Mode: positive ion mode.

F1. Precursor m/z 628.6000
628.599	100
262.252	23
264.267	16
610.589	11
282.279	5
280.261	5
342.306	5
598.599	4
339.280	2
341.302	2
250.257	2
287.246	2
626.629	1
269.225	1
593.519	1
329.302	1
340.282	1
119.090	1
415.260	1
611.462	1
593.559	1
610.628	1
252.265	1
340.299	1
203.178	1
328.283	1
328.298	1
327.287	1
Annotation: The ion is C42H78NO2+. This scan alone may not settle the call. Retention 491 s.

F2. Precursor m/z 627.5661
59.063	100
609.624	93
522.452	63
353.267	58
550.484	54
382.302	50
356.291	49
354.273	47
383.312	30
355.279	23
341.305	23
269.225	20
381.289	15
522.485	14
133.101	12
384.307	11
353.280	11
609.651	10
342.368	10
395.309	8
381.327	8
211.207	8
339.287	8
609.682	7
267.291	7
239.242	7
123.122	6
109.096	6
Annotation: Tentative composition C40H76NaO3+. This ion alone may not settle the call. Retention 484 s.

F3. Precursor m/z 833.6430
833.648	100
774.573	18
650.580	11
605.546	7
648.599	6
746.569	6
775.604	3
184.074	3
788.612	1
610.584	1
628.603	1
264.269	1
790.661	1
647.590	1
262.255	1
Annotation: Precursor loses C3H9N to 774.573. Likely formula C47H91N2O6P ([M+Na]+, ion C47H91N2NaO6P+). Retention 452 s.

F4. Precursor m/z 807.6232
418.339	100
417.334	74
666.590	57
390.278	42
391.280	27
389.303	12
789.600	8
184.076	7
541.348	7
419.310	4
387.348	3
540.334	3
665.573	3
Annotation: Tentative composition C48H88O7P+. This ion alone may not settle the call. Retention 466 s.

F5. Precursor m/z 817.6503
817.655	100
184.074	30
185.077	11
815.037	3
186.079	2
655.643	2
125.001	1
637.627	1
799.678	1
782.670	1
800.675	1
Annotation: Probably PC 38:1, C46H90NO8P, as [M+H]+. The selected precursor is its M+1 isotope peak. Retention 487 s.

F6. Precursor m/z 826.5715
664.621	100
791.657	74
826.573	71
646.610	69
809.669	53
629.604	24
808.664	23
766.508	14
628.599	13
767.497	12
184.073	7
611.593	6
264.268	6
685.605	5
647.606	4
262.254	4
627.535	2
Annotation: Tentative composition C47H82NNaO7P+. This ion alone may not settle the call. Retention 460 s.

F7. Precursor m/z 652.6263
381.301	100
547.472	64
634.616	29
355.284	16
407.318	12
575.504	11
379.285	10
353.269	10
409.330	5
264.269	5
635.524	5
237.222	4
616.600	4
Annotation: Precursor loses H2O to 634.616. Tentative composition C41H82NO4+. Retention 484 s.

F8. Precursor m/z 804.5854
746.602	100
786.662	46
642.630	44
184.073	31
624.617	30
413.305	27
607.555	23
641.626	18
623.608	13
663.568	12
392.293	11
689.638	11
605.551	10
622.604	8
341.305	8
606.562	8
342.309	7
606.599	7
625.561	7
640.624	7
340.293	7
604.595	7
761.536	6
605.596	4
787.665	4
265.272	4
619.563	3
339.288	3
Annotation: Precursor loses C2H8NO4P to 663.568. Fragments: 641.626 C44H81O2+, 605.551 C39H73O4+, 184.073 C5H15NO4P+. Tentative composition C47H83NO7P+. Retention 462 s.

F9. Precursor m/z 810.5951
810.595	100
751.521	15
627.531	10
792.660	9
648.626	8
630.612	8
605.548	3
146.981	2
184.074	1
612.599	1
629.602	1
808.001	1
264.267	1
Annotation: Tentatively the lipid PC 36:1 (C44H86NO8P, [M+Na]+). This ion alone may not settle the call. Retention 460 s.

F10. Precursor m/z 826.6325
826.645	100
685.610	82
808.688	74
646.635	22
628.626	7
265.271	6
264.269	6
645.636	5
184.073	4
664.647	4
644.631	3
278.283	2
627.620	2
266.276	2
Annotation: The ion is C47H89NO8P+. Retention 493 s.

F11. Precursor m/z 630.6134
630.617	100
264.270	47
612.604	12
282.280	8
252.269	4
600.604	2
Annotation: Precursor loses H2O to 612.604. The ion is C42H80NO2+. This scan alone may not settle the call. Retention 476 s.

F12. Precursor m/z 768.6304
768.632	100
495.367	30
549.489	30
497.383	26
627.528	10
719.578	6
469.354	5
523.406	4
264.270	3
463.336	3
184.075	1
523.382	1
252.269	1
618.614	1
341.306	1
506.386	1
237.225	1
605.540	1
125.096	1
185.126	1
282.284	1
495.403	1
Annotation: Fragment formulas: 719.578 C44H79O7+, 549.489 C35H65O4+, 497.383 C29H53O6+, 495.367 C29H51O6+. Likely formula C45H82O8 ([M+NH4]+, ion C45H86NO8+). Likely class: Glycerolipids. Retention 497 s.
Ranked candidates for C45H82O8 [M+NH4]+: CCCCCCC=CCCCCCCCC(=O)OC(COC(=O)CCCCCCCCCCCCCCC)COC(=O)CCCCCCCC(=O)OC (in silico) (6%) | CCCCCCC=CCCCCCCCC(=O)OCC(COC(=O)CCCCCCCCCCCCCCC)OC(=O)CCCCCCCC(=O)OC (in silico) (6%) | not listed (88%)

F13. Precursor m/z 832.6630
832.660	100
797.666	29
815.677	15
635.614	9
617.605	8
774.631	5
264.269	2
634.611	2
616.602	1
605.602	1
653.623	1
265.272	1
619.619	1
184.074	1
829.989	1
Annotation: Tentative composition C48H91NNaO8+. Retention 479 s.

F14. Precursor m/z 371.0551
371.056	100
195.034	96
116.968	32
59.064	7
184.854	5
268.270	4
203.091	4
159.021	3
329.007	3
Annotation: Likely metal adduct ion. Retention 491 s.

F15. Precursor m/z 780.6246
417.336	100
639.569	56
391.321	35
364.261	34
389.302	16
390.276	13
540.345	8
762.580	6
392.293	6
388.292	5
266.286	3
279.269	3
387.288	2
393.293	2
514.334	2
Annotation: Tentatively the lipid HexCer 38:0;O2 (C44H87NO8, [M+Na]+). This ion alone may not settle the call. Retention 459 s.

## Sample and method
Organism or sample type: Mus musculus
Study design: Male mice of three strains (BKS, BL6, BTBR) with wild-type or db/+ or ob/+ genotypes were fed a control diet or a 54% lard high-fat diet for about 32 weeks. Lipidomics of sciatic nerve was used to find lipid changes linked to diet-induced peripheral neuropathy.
Run details: genotype: db/+ heterozygote; method: QTOF positive mode; treatment: control diet; time: 36 weeks of age; strain: BL6 (C57BL/6J); material: sciatic nerve
Data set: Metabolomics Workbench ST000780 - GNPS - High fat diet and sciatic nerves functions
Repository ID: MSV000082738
